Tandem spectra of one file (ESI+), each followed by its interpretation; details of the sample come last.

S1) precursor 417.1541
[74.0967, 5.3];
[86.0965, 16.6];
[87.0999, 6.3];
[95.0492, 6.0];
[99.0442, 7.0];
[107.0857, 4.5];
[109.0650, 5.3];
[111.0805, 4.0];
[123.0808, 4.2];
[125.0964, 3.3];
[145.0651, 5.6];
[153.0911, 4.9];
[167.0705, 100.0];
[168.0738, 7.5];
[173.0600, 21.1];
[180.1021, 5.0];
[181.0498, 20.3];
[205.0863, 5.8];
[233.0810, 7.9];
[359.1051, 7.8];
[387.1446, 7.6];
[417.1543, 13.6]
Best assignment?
Low-mass fragments fit 109.0650 C7H9O+, 99.0442 C5H7O2+, 95.0492 C6H7O+, 86.0965 C5H12N+, 74.0967 C4H12N+. Often a marker: 86.0965 (leucine or isoleucine immonium); isomers are possible. No formula scored well. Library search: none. Eluted at 3.1 min.

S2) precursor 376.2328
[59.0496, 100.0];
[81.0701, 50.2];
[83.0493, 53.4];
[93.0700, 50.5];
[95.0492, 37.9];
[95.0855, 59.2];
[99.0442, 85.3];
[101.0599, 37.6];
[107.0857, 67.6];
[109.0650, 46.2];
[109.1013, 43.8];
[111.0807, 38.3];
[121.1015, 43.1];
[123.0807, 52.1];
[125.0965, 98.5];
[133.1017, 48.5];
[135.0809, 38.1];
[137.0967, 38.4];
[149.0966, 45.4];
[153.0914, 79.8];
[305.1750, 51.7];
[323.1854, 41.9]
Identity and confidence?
C18H34NO7+; most likely C18H30O7 as [M+NH4]+. No structure assigned. A better scan would help confirm this. Eluted at 3.6 min.
Peak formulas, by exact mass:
- 59.0496 = C3H7O+
- 81.0701 = C6H9+
- 83.0493 = C5H7O+
- 93.0700 = C7H9+
- 95.0492 = C6H7O+
- 95.0855 = C7H11+
- 99.0442 = C5H7O2+
- 101.0599 = C5H9O2+
- 107.0857 = C8H11+
- 109.0650 = C7H9O+
- 109.1013 = C8H13+
- 111.0807 = C7H11O+
- 121.1015 = C9H13+
- 123.0807 = C8H11O+
- 125.0965 = C8H13O+
- 133.1017 = C10H13+
- 135.0809 = C9H11O+
- 137.0967 = C9H13O+
- 149.0966 = C10H13O+
- 153.0914 = C9H13O2+
- 305.1750 = C18H25O4+ (loss of H9NO3)
- 323.1854 = C18H27O5+ (loss of 2 H2O + NH3)

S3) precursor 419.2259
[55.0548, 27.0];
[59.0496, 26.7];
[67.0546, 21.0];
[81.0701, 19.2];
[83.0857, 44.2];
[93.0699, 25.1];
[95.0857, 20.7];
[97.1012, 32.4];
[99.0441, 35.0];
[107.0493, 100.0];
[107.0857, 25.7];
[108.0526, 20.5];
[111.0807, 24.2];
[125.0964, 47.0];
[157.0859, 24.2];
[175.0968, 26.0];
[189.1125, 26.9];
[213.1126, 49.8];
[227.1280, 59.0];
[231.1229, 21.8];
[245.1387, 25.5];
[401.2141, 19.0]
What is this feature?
Low-mass fragments fit 157.0859 C8H13O3+, 125.0964 C8H13O+, 111.0807 C7H11O+, 107.0857 C8H11+, 107.0493 C7H7O+, 99.0441 C5H7O2+, 97.1012 C7H13+, 95.0857 C7H11+, 93.0699 C7H9+, 83.0857 C6H11+, 81.0701 C6H9+, 67.0546 C5H7+, 59.0496 C3H7O+, 55.0548 C4H7+. No formula scored well. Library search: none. Eluted at 3.9 min.

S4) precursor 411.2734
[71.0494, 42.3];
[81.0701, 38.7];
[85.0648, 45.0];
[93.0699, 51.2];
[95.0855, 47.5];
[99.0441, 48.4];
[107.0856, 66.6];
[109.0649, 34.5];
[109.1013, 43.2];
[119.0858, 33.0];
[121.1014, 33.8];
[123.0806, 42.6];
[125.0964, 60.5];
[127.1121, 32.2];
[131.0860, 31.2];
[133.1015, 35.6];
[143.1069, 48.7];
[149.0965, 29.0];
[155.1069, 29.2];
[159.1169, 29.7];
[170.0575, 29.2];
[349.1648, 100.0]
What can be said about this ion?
Best ion formula, uncertain: C23H39O6+. A better scan would help confirm this. Eluted at 3.9 min.
Peak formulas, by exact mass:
- 71.0494 = C4H7O+
- 81.0701 = C6H9+
- 85.0648 = C5H9O+
- 93.0699 = C7H9+
- 95.0855 = C7H11+
- 99.0441 = C5H7O2+
- 107.0856 = C8H11+
- 109.0649 = C7H9O+
- 109.1013 = C8H13+
- 119.0858 = C9H11+
- 121.1014 = C9H13+
- 123.0806 = C8H11O+
- 125.0964 = C8H13O+
- 127.1121 = C8H15O+
- 131.0860 = C10H11+
- 133.1015 = C10H13+
- 143.1069 = C8H15O2+
- 149.0965 = C10H13O+
- 155.1069 = C9H15O2+
- 159.1169 = C12H15+
- 170.0575 = C8H10O4+•

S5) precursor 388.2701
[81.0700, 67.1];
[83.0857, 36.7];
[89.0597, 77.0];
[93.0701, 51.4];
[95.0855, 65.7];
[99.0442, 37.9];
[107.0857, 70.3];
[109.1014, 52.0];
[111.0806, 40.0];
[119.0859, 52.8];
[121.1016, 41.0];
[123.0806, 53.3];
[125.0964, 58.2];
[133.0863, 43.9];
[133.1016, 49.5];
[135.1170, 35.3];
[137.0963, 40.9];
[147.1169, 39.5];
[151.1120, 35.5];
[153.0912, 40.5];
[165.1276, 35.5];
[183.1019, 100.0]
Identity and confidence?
C20H38NO6+; most likely C20H34O6 as [M+NH4]+. No structure assigned. Eluted at 4.0 min.
Peak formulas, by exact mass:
- 81.0700 = C6H9+
- 83.0857 = C6H11+
- 89.0597 = C4H9O2+
- 93.0701 = C7H9+
- 95.0855 = C7H11+
- 99.0442 = C5H7O2+
- 107.0857 = C8H11+
- 109.1014 = C8H13+
- 111.0806 = C7H11O+
- 119.0859 = C9H11+
- 121.1016 = C9H13+
- 123.0806 = C8H11O+
- 125.0964 = C8H13O+
- 133.0863 = C6H13O3+
- 133.1016 = C10H13+
- 135.1170 = C10H15+
- 137.0963 = C9H13O+
- 147.1169 = C11H15+
- 151.1120 = C10H15O+
- 153.0912 = C9H13O2+
- 165.1276 = C11H17O+
- 183.1019 = C10H15O3+

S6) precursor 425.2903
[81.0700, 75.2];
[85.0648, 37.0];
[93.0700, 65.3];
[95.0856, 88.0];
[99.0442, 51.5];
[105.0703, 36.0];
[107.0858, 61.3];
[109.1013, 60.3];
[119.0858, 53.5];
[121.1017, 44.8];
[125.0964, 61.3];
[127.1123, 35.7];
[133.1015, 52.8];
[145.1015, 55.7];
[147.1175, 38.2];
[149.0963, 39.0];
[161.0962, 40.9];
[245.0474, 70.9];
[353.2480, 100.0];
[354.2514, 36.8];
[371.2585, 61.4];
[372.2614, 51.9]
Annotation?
Best ion formula, uncertain: C24H41O6+. Eluted at 4.2 min.
Peak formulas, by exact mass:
- 81.0700 = C6H9+
- 85.0648 = C5H9O+
- 93.0700 = C7H9+
- 95.0856 = C7H11+
- 99.0442 = C5H7O2+
- 105.0703 = C8H9+
- 107.0858 = C8H11+
- 109.1013 = C8H13+
- 119.0858 = C9H11+
- 121.1017 = C9H13+
- 125.0964 = C8H13O+
- 127.1123 = C8H15O+
- 133.1015 = C10H13+
- 145.1015 = C11H13+
- 147.1175 = C11H15+
- 149.0963 = C10H13O+
- 161.0962 = C11H13O+
- 353.2480 = C24H33O2+ (loss of H8O4)
- 371.2585 = C24H35O3+ (loss of 3 H2O)

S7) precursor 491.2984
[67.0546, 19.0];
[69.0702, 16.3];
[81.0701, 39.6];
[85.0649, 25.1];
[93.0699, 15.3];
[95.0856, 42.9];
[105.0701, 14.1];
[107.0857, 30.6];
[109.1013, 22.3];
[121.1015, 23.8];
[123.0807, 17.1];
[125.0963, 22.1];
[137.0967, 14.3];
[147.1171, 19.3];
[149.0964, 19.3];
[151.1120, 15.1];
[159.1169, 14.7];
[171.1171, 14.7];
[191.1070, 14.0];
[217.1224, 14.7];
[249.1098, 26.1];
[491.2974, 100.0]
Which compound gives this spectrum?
Low-mass fragments fit 171.1171 C13H15+, 159.1169 C12H15+, 151.1120 C10H15O+, 149.0964 C10H13O+, 147.1171 C11H15+, 137.0967 C9H13O+, 125.0963 C8H13O+, 123.0807 C8H11O+, 121.1015 C9H13+, 109.1013 C8H13+, 107.0857 C8H11+, 105.0701 C8H9+, 95.0856 C7H11+, 93.0699 C7H9+, 85.0649 C5H9O+, 81.0701 C6H9+, 69.0702 C5H9+, 67.0546 C5H7+. Candidate ion formulas, none certain: C26H44NaO7+ (100% of fragment height). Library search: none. Eluted at 4.3 min.

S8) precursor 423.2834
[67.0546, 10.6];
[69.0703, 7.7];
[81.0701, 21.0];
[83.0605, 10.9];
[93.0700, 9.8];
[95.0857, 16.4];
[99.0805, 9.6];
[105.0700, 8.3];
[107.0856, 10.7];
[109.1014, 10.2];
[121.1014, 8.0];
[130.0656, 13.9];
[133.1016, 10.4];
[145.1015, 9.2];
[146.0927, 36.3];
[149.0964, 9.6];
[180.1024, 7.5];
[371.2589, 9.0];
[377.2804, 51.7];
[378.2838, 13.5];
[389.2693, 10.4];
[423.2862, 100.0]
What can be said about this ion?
C23H39N2O5+; most likely C23H38N2O5 as [M+H]+. No structure assigned. Eluted at 4.3 min.
Peak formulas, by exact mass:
- 67.0546 = C5H7+
- 69.0703 = C5H9+
- 81.0701 = C6H9+
- 83.0605 = C4H7N2+
- 93.0700 = C7H9+
- 95.0857 = C7H11+
- 99.0805 = C6H11O+
- 105.0700 = C8H9+
- 107.0856 = C8H11+
- 109.1014 = C8H13+
- 121.1014 = C9H13+
- 130.0656 = C9H8N+
- 133.1016 = C10H13+
- 145.1015 = C11H13+
- 149.0964 = C10H13O+
- 180.1024 = C10H14NO2+
- 377.2804 = C22H37N2O3+ (loss of CH2O2)
- 423.2862 = C23H39N2O5+ (precursor)

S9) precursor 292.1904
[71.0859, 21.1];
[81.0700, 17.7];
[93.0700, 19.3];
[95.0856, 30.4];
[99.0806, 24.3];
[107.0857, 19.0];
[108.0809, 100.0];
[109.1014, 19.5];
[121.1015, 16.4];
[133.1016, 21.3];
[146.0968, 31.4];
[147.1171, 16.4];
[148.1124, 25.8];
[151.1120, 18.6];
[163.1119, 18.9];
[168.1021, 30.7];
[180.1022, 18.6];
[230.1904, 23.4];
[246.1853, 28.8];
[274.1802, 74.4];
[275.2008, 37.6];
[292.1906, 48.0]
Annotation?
C17H26NO3+; most likely C17H25NO3 as [M+H]+. No structure assigned. Eluted at 4.6 min.
Peak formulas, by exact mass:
- 71.0859 = C5H11+
- 81.0700 = C6H9+
- 93.0700 = C7H9+
- 95.0856 = C7H11+
- 99.0806 = C6H11O+
- 107.0857 = C8H11+
- 108.0809 = C7H10N+
- 109.1014 = C8H13+
- 121.1015 = C9H13+
- 133.1016 = C10H13+
- 146.0968 = C10H12N+
- 147.1171 = C11H15+
- 148.1124 = C10H14N+
- 151.1120 = C10H15O+
- 163.1119 = C11H15O+
- 168.1021 = C9H14NO2+
- 180.1022 = C10H14NO2+
- 230.1904 = C16H24N+ (loss of CH2O3)
- 246.1853 = C16H24NO+ (loss of CH2O2)
- 274.1802 = C17H24NO2+ (loss of H2O)
- 292.1906 = C17H26NO3+ (precursor)

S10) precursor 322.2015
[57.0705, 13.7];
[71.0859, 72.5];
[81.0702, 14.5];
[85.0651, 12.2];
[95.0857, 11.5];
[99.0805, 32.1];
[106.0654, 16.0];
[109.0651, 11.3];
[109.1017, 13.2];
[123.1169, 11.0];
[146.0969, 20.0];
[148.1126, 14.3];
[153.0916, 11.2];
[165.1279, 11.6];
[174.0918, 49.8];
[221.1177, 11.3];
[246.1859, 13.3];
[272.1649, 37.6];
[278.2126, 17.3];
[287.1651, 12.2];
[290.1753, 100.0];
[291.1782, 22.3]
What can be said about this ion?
C18H28NO4+; most likely C18H27NO4 as [M+H]+. No structure assigned. Eluted at 4.8 min.
Peak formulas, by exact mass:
- 57.0705 = C4H9+
- 71.0859 = C5H11+
- 81.0702 = C6H9+
- 85.0651 = C5H9O+
- 95.0857 = C7H11+
- 99.0805 = C6H11O+
- 106.0654 = C7H8N+
- 109.0651 = C7H9O+
- 109.1017 = C8H13+
- 123.1169 = C9H15+
- 146.0969 = C10H12N+
- 148.1126 = C10H14N+
- 153.0916 = C9H13O2+
- 165.1279 = C11H17O+
- 174.0918 = C11H12NO+
- 221.1177 = C13H17O3+
- 246.1859 = C16H24NO+ (loss of C2H4O3)
- 272.1649 = C17H22NO2+ (loss of CH6O2)
- 278.2126 = C17H28NO2+ (loss of CO2)
- 287.1651 = C18H23O3+ (loss of H2O + NH3)
- 290.1753 = C17H24NO3+ (loss of CH4O)

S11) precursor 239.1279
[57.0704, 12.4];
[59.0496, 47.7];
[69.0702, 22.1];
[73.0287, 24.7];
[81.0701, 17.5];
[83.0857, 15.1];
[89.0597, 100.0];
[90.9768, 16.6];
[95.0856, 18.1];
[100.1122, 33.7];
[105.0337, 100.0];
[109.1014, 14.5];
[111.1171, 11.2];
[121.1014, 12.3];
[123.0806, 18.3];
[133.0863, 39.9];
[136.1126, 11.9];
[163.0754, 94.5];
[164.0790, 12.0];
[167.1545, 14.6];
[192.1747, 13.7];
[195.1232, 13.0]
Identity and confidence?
C13H19O4+; most likely C13H18O4 as [M+H]+. No structure assigned. Eluted at 5.2 min.
Peak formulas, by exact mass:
- 57.0704 = C4H9+
- 59.0496 = C3H7O+
- 69.0702 = C5H9+
- 73.0287 = C3H5O2+
- 81.0701 = C6H9+
- 83.0857 = C6H11+
- 89.0597 = C4H9O2+
- 95.0856 = C7H11+
- 105.0337 = C7H5O+
- 109.1014 = C8H13+
- 111.1171 = C8H15+
- 121.1014 = C9H13+
- 123.0806 = C8H11O+
- 133.0863 = C6H13O3+
- 163.0754 = C10H11O2+ (loss of C3H8O2)

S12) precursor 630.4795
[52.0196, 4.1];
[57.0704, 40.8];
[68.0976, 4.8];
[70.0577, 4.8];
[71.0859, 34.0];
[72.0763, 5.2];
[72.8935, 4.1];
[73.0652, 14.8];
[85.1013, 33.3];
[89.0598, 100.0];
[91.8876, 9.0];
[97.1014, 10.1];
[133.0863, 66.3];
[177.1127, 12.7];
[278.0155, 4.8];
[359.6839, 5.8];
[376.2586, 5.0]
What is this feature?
[M+NH4]+ of C31H64O11; a weak lead is CCCCCCCCCCCOCCOCCOCCOCCOCCOCCOCCOCCOCCOCCO or something close to it. Eluted at 5.4 min.
Chance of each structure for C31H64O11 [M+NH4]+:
- CCCCCCCCCCCOCCOCCOCCOCCOCCOCCOCCOCCOCCOCCO (59%)
- something else (41%)
Peak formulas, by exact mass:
- 57.0704 = C4H9+
- 71.0859 = C5H11+
- 73.0652 = C4H9O+
- 85.1013 = C6H13+
- 89.0598 = C4H9O2+
- 97.1014 = C7H13+
- 133.0863 = C6H13O3+
- 177.1127 = C8H17O4+

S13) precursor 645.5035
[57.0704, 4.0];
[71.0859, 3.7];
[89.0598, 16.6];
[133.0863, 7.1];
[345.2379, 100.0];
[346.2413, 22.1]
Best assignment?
Low-mass fragments fit 133.0863 C6H13O3+, 89.0598 C4H9O2+. Often a marker: 89.0598 (polyethylene glycol unit); isomers are possible. Candidate ion formulas, none certain: C35H69N2O8+ (87% of fragment height). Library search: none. Eluted at 5.9 min.

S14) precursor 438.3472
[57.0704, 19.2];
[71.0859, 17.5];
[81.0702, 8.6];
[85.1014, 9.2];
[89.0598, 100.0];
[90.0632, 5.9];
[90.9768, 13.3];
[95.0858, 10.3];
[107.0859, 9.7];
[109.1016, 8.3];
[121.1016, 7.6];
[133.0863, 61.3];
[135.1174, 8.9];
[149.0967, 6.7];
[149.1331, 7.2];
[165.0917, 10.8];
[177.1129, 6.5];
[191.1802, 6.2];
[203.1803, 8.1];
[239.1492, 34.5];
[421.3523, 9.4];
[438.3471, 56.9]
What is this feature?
Low-mass fragments fit 165.0917 C10H13O2+, 149.1331 C11H17+, 149.0967 C10H13O+, 135.1174 C10H15+, 133.0863 C6H13O3+, 121.1016 C9H13+, 109.1016 C8H13+, 107.0859 C8H11+, 95.0858 C7H11+, 89.0598 C4H9O2+, 85.1014 C6H13+, 81.0702 C6H9+, 71.0859 C5H11+, 57.0704 C4H9+. Often a marker: 133.0863 (polyethylene glycol unit), 89.0598 (polyethylene glycol unit); isomers are possible. No formula scored well. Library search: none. Eluted at 6.5 min.

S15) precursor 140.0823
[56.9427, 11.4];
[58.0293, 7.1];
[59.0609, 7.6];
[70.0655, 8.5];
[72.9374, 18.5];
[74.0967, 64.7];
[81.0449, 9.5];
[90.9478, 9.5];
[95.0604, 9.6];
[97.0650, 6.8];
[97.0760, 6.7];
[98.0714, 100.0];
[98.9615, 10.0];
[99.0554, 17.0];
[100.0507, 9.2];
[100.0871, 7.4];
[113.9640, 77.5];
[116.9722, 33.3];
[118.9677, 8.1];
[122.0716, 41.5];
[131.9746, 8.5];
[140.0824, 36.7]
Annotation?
C6H10N3O+; most likely C6H9N3O as [M+H]+. No structure assigned. Eluted at 6.7 min.

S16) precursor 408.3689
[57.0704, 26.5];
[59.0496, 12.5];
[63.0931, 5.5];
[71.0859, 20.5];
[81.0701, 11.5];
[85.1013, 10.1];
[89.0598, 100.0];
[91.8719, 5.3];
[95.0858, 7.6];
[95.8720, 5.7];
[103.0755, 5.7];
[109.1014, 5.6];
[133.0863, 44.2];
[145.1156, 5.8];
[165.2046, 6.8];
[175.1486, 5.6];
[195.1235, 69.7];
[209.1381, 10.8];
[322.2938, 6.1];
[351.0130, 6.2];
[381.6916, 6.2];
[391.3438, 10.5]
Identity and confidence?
[M+NH4]+ of C22H46O5; a weak lead is 2-[2-[2-(2-tetradecoxyethoxy)ethoxy]ethoxy]ethanol, CCCCCCCCCCCCCCOCCOCCOCCOCCO or something close to it. Class: Organooxygen compounds. Eluted at 6.8 min.
Chance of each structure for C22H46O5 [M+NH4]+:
- 2-[2-[2-(2-tetradecoxyethoxy)ethoxy]ethoxy]ethanol, CCCCCCCCCCCCCCOCCOCCOCCOCCO (65%)
- something else (35%)
Peak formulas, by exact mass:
- 57.0704 = C4H9+
- 59.0496 = C3H7O+
- 71.0859 = C5H11+
- 81.0701 = C6H9+
- 85.1013 = C6H13+
- 95.0858 = C7H11+
- 103.0755 = C5H11O2+
- 109.1014 = C8H13+
- 175.1486 = C13H19+
- 195.1235 = C8H19O5+
- 209.1381 = C9H21O5+
- 391.3438 = C22H47O5+ (loss of NH3)

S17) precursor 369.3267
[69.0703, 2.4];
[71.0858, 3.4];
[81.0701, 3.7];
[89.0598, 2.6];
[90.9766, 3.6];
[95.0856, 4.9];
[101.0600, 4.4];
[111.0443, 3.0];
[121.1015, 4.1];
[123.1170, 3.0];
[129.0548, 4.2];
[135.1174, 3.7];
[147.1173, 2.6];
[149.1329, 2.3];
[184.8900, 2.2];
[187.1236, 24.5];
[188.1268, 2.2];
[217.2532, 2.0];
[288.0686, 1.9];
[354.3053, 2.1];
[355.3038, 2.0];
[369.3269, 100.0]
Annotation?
Best ion formula, uncertain: C25H41N2+. Eluted at 6.8 min.
Peak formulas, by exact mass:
- 69.0703 = C5H9+
- 71.0858 = C5H11+
- 81.0701 = C6H9+
- 95.0856 = C7H11+
- 121.1015 = C9H13+
- 123.1170 = C9H15+
- 135.1174 = C10H15+
- 147.1173 = C11H15+
- 149.1329 = C11H17+
- 187.1236 = C12H15N2+
- 369.3269 = C25H41N2+ (precursor)

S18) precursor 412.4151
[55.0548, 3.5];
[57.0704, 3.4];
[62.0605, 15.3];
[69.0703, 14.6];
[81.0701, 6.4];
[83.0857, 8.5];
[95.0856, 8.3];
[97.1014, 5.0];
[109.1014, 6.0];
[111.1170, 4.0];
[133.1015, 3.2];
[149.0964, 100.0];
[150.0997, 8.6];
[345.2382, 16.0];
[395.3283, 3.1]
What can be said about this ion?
Best ion formula, uncertain: C26H54NO2+. This spectrum alone may not be enough to confirm it. Eluted at 6.9 min.

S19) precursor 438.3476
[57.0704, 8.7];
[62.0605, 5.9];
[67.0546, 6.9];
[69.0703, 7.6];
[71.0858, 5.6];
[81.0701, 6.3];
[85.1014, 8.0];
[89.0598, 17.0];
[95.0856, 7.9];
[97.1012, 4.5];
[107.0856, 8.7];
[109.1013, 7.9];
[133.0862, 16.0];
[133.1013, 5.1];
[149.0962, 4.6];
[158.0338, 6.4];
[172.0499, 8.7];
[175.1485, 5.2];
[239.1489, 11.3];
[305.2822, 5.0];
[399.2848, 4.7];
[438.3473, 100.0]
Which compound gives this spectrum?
Low-mass fragments fit 149.0962 C10H13O+, 133.1013 C10H13+, 133.0862 C6H13O3+, 109.1013 C8H13+, 107.0856 C8H11+, 97.1012 C7H13+, 95.0856 C7H11+, 89.0598 C4H9O2+, 85.1014 C6H13+, 81.0701 C6H9+, 71.0858 C5H11+, 69.0703 C5H9+, 67.0546 C5H7+, 62.0605 C2H8NO+, 57.0704 C4H9+. Often a marker: 133.0862 (polyethylene glycol unit), 89.0598 (polyethylene glycol unit); isomers are possible. No formula scored well. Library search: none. Eluted at 6.9 min.

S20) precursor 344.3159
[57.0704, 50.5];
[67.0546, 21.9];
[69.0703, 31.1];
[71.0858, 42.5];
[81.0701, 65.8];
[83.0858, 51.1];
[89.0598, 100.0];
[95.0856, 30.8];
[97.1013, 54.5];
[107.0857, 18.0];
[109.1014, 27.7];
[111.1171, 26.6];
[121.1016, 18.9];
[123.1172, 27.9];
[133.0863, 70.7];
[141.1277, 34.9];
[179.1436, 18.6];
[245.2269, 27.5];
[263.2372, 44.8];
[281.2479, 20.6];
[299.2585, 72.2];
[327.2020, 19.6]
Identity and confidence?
C20H42NO3+; most likely C20H38O3 as [M+NH4]+. No structure assigned. Class: Fatty Acyls. Eluted at 7.1 min.
Peak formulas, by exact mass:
- 57.0704 = C4H9+
- 67.0546 = C5H7+
- 69.0703 = C5H9+
- 71.0858 = C5H11+
- 81.0701 = C6H9+
- 83.0858 = C6H11+
- 95.0856 = C7H11+
- 97.1013 = C7H13+
- 107.0857 = C8H11+
- 109.1014 = C8H13+
- 111.1171 = C8H15+
- 121.1016 = C9H13+
- 123.1172 = C9H15+
- 141.1277 = C9H17O+
- 179.1436 = C12H19O+
- 245.2269 = C18H29+ (loss of C2H13NO3)
- 263.2372 = C18H31O+ (loss of C2H11NO2)
- 281.2479 = C18H33O2+ (loss of C2H9NO)
- 299.2585 = C18H35O3+ (loss of C2H7N)

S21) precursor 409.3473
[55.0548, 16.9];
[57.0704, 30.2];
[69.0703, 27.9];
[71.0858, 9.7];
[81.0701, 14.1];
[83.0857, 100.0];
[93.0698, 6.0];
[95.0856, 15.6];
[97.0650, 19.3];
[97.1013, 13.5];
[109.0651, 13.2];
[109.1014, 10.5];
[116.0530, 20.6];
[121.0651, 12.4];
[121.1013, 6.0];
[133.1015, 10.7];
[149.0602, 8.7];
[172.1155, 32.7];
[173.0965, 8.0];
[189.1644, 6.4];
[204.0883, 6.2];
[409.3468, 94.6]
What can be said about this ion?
Best ion formula, uncertain: C29H45O+. This ion alone may not settle the call. Eluted at 7.3 min.
Peak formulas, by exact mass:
- 55.0548 = C4H7+
- 57.0704 = C4H9+
- 69.0703 = C5H9+
- 71.0858 = C5H11+
- 81.0701 = C6H9+
- 83.0857 = C6H11+
- 93.0698 = C7H9+
- 95.0856 = C7H11+
- 97.0650 = C6H9O+
- 97.1013 = C7H13+
- 109.0651 = C7H9O+
- 109.1014 = C8H13+
- 121.0651 = C8H9O+
- 121.1013 = C9H13+
- 133.1015 = C10H13+
- 173.0965 = C12H13O+
- 189.1644 = C14H21+
- 409.3468 = C29H45O+ (precursor)

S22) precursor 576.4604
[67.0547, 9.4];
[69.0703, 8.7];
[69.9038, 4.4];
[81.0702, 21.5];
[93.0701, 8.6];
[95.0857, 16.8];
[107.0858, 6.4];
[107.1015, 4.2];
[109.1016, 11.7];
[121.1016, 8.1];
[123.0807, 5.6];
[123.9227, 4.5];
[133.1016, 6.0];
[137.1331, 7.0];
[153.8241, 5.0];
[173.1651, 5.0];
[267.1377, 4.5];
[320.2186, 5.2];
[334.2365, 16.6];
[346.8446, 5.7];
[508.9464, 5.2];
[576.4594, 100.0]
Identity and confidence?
[M+Na]+ of C33H63NO5; a weak lead is CC(C)CCCCCCCCCCCC(=O)OC(CCCCCCCCCCC(C)C)CC(=O)NCC(=O)O or something close to it. This ion alone may not settle the call. Eluted at 7.4 min.
Peak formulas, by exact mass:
- 67.0547 = C5H7+
- 69.0703 = C5H9+
- 81.0702 = C6H9+
- 93.0701 = C7H9+
- 95.0857 = C7H11+
- 107.0858 = C8H11+
- 109.1016 = C8H13+
- 121.1016 = C9H13+
- 123.0807 = C8H11O+
- 133.1016 = C10H13+
- 137.1331 = C10H17+
- 334.2365 = C18H33NNaO3+
- 576.4594 = C33H63NNaO5+ (precursor)

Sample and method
Sample origin: Homo sapiens
Mass spectrometer: Q Exactive
Study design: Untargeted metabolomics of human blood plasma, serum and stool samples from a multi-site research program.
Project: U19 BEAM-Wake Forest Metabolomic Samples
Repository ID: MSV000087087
